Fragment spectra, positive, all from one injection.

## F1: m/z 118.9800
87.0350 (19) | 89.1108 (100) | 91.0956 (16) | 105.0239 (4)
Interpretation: Reads as inorganic or metal-containing ion. This scan alone may not settle the call. Estimated probability 0.78. Elutes at 13.3 min.

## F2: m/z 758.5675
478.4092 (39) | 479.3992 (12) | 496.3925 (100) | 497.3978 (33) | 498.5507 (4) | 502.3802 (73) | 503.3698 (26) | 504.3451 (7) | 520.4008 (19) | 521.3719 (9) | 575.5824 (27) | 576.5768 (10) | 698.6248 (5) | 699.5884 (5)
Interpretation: Tentatively the lipid PC 34:2 (C42H80NO8P, [M+H]+). This scan alone may not settle the call. Estimated probability 0.58. Elutes at 13.3 min.
Annotated peaks: 496.3925 C29H55NO3P+ | 504.3451 C26H51NO6P+ | 520.4008 C31H54NO5+

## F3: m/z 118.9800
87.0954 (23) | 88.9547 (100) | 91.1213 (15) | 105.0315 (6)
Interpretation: Reads as inorganic or metal-containing ion. This scan alone may not settle the call. Estimated probability 0.78. Elutes at 13.3 min.

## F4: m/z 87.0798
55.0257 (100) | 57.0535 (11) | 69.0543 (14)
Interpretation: Best ion formula, uncertain: C5H11O+. This scan alone may not settle the call. Some main peaks are unassigned, so the spectrum may be mixed. Elutes at 13.3 min.

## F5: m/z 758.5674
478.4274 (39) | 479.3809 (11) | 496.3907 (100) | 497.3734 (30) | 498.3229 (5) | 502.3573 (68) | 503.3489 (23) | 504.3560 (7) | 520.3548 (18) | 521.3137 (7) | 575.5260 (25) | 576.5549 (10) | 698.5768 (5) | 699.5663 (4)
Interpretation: Tentatively the lipid PC 34:2 (C42H80NO8P, [M+H]+). This scan alone may not settle the call. Estimated probability 0.58. Elutes at 13.3 min.
Annotated peaks: 478.4274 C30H56NO3+ | 496.3907 C29H55NO3P+ | 497.3734 C29H54O4P+ | 498.3229 C23H49NO8P+ | 503.3489 C27H52O6P+ | 576.5549 C41H70N+

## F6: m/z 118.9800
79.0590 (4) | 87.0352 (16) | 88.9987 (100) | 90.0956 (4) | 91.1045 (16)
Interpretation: Reads as inorganic or metal-containing ion. This scan alone may not settle the call. Estimated probability 0.78. Elutes at 13.3 min.

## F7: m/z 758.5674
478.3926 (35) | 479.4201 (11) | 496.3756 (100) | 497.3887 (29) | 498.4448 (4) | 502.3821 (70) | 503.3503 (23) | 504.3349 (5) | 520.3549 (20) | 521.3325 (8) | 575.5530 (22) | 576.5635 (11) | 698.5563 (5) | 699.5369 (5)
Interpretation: Tentatively the lipid PC 34:2 (C42H80NO8P, [M+H]+). This scan alone may not settle the call. Estimated probability 0.58. Elutes at 13.3 min.
Annotated peaks: 479.4201 C27H60O4P+ | 496.3756 C25H55NO6P+ | 503.3503 C27H52O6P+ | 575.5530 C35H76O3P+ | 699.5369 C40H76O7P+ loss of C2H5NO

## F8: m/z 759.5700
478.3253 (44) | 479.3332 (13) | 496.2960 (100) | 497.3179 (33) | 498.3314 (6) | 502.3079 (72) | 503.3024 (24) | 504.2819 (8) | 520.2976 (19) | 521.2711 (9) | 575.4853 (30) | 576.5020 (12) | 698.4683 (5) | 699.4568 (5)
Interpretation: Best ion formula, uncertain: C42H81NO8P+. What was isolated is the M+1 isotope of that ion. Elutes at 13.3 min.

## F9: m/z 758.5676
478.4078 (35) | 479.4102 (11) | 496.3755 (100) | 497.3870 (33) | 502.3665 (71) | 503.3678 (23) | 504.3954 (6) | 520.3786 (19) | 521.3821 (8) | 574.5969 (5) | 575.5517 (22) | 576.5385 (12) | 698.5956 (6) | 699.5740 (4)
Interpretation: Composition C42H81NO8P+; not identified further. This scan alone may not settle the call. Estimated probability 0.95. Elutes at 13.3 min.
Annotated peaks: 496.3755 C25H55NO6P+ | 502.3665 C27H53NO5P+ | 520.3786 C27H55NO6P+ | 574.5969 C39H76NO+ | 575.5517 C35H76O3P+ | 576.5385 C37H70NO3+

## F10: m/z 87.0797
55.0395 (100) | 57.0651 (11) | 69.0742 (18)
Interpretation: Composition C5H11O+; not identified further. This scan alone may not settle the call. Some main peaks are unassigned, so the spectrum may be mixed. Elutes at 13.3 min.

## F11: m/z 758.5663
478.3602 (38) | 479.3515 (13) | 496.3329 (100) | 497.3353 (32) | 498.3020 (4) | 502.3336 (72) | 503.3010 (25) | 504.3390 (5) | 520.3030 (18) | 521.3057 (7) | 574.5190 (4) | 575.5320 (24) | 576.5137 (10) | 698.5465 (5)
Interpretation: Composition C42H81NO8P+; not identified further. This scan alone may not settle the call. Estimated probability 0.94. Elutes at 13.3 min.
Annotated peaks: 479.3515 C25H52O6P+ | 520.3030 C25H47NO8P+ | 574.5190 C37H68NO3+ | 698.5465 C40H77NO6P+ loss of C2H4O2

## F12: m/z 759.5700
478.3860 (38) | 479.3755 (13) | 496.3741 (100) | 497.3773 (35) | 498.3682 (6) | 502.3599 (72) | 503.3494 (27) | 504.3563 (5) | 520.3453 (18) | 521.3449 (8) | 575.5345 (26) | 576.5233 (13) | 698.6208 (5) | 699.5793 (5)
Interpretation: Tentatively the lipid PC 34:2 (C42H80NO8P, [M+H]+). What was isolated is the M+1 isotope of that ion. Estimated probability 0.53. Elutes at 13.3 min.

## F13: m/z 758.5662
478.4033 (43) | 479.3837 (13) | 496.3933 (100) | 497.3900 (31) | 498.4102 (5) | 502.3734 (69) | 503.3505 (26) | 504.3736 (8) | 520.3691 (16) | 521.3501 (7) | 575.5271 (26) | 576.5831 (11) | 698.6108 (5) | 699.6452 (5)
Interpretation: Best ion formula, uncertain: C42H81NO8P+. This scan alone may not settle the call. Estimated probability 0.85. Elutes at 13.3 min.
Annotated peaks: 478.4033 C26H57NO4P+ | 479.3837 C26H56O5P+ | 496.3933 C29H55NO3P+ | 498.4102 C29H57NO3P+ | 503.3505 C27H52O6P+

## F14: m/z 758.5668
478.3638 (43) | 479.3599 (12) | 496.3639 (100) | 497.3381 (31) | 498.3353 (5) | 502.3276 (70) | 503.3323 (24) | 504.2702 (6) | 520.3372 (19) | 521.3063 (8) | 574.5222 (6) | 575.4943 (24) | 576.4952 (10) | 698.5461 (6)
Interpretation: Best ion formula, uncertain: C42H81NO8P+. This scan alone may not settle the call. Estimated probability 0.86. Elutes at 13.4 min.
Annotated peaks: 478.3638 C25H53NO5P+ | 497.3381 C28H50O5P+ | 498.3353 C27H49NO5P+ | 502.3276 C26H49NO6P+ | 504.2702 C24H43NO8P+ | 520.3372 C26H51NO7P+ | 574.5222 C37H68NO3+ | 698.5461 C40H77NO6P+ loss of C2H4O2

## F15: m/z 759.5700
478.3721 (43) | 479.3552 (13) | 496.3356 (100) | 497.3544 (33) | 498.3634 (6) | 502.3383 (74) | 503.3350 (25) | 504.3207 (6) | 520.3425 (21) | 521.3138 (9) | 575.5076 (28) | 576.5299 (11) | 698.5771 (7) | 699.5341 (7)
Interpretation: Best ion formula, uncertain: C42H81NO8P+. What was isolated is the M+1 isotope of that ion. Estimated probability 0.65. Elutes at 13.4 min.

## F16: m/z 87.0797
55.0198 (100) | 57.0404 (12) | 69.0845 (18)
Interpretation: Best ion formula, uncertain: C5H11O+. Some main peaks are unassigned, so the spectrum may be mixed. Elutes at 13.4 min.

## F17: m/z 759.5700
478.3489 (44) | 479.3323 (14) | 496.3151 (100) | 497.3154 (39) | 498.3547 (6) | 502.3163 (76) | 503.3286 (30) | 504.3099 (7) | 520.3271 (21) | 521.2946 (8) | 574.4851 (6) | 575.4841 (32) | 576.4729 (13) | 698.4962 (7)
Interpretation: Best ion formula, uncertain: C42H81NO8P+. What was isolated is the M+1 isotope of that ion. Elutes at 13.4 min.

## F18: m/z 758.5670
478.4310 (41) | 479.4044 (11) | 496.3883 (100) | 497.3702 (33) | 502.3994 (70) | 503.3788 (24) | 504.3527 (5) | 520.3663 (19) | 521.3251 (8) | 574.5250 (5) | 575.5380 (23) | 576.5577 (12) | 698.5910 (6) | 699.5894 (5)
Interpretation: Best ion formula, uncertain: C42H81NO8P+. This scan alone may not settle the call. Estimated probability 0.75. Elutes at 13.4 min.
Annotated peaks: 502.3994 C28H57NO4P+ | 521.3251 C26H50O8P+ | 575.5380 C38H71O3+

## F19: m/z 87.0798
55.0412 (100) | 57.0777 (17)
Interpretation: Best ion formula, uncertain: C5H11O+. This scan alone may not settle the call. Some main peaks are unassigned, so the spectrum may be mixed. Elutes at 13.4 min.

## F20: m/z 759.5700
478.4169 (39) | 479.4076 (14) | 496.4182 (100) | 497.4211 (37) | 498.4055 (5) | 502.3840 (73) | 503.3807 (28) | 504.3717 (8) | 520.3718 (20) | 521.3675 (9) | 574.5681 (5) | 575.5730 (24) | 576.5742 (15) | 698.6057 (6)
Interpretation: Best ion formula, uncertain: C42H81NO8P+. What was isolated is the M+1 isotope of that ion. Elutes at 13.4 min.

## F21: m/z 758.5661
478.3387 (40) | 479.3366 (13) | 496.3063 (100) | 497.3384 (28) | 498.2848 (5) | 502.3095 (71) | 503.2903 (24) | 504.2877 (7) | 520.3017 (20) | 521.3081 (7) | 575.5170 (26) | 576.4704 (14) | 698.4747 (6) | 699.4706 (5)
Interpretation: Best ion formula, uncertain: C42H81NO8P+. This scan alone may not settle the call. Estimated probability 0.61. Elutes at 13.4 min.
Annotated peaks: 496.3063 C23H47NO8P+ | 497.3384 C28H50O5P+ | 520.3017 C25H47NO8P+ | 576.4704 C32H67NO5P+

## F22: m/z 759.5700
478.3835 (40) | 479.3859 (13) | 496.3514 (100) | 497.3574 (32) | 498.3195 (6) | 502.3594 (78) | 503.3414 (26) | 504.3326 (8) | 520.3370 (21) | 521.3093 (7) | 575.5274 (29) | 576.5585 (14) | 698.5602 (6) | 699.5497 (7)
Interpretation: Best ion formula, uncertain: C42H81NO8P+. What was isolated is the M+1 isotope of that ion. Estimated probability 0.64. Elutes at 13.4 min.

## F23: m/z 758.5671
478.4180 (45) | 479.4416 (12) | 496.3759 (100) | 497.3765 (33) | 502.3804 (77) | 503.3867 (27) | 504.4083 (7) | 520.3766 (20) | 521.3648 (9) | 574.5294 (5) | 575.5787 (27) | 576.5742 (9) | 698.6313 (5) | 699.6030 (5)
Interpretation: Tentatively the lipid PC 34:2 (C42H80NO8P, [M+H]+). This scan alone may not settle the call. Estimated probability 0.56. Elutes at 13.4 min.
Annotated peaks: 496.3759 C25H55NO6P+ | 520.3766 C27H55NO6P+ | 521.3648 C27H54O7P+ | 575.5787 C39H75O2+ | 576.5742 C38H74NO2+

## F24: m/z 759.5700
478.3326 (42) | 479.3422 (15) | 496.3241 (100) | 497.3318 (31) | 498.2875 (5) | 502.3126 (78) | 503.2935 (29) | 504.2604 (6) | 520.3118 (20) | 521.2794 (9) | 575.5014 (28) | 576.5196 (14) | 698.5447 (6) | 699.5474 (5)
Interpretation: Best ion formula, uncertain: C42H81NO8P+. What was isolated is the M+1 isotope of that ion. Elutes at 13.4 min.

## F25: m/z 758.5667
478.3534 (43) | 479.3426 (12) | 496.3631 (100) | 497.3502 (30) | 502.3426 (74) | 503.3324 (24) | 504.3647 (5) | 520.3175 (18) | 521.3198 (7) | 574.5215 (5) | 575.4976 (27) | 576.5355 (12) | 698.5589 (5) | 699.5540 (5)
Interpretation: Best ion formula, uncertain: C42H81NO8P+. This scan alone may not settle the call. Estimated probability 0.53. Elutes at 13.4 min.
Annotated peaks: 478.3534 C28H48NO5+ | 574.5215 C37H68NO3+ | 576.5355 C37H70NO3+

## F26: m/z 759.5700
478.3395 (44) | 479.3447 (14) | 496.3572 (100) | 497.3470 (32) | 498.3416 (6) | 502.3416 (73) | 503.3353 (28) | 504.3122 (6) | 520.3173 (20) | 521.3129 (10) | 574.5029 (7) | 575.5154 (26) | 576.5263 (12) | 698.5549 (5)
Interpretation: Best ion formula, uncertain: C42H81NO8P+. What was isolated is the M+1 isotope of that ion. Estimated probability 0.66. Elutes at 13.5 min.

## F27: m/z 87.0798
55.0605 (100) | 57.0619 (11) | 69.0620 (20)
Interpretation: Best ion formula, uncertain: C5H11O+. This scan alone may not settle the call. Some main peaks are unassigned, so the spectrum may be mixed. Elutes at 13.5 min.

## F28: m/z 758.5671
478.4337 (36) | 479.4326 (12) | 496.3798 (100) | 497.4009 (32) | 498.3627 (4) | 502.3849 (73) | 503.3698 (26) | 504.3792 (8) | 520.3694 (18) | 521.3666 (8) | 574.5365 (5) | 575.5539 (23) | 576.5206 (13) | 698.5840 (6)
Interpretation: Tentatively the lipid PC 34:2 (C42H80NO8P, [M+H]+). This scan alone may not settle the call. Estimated probability 0.55. Elutes at 13.5 min.
Annotated peaks: 478.4337 C27H61NO3P+ | 504.3792 C27H55NO5P+ | 575.5539 C35H76O3P+

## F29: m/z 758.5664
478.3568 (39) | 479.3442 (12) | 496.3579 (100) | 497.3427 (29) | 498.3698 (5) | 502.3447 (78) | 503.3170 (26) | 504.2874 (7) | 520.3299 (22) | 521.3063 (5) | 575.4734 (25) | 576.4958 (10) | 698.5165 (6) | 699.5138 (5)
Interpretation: Probably PC 34:2, C42H80NO8P, as [M+H]+. This scan alone may not settle the call. Estimated probability 0.72. Elutes at 13.5 min.
Annotated peaks: 496.3579 C28H51NO4P+ | 498.3698 C28H53NO4P+ | 503.3170 C26H48O7P+ | 698.5165 C39H73NO7P+ loss of C3H8O

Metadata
Organism: Homo sapiens
Instrument: LTQ Orbitrap Velos (Thermo Scientific)
Preparation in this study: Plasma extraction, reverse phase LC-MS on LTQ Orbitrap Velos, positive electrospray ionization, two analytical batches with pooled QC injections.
Material: maternal plasma
Title: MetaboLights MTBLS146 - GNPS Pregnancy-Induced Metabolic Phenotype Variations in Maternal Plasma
Keywords: Homo sapiens
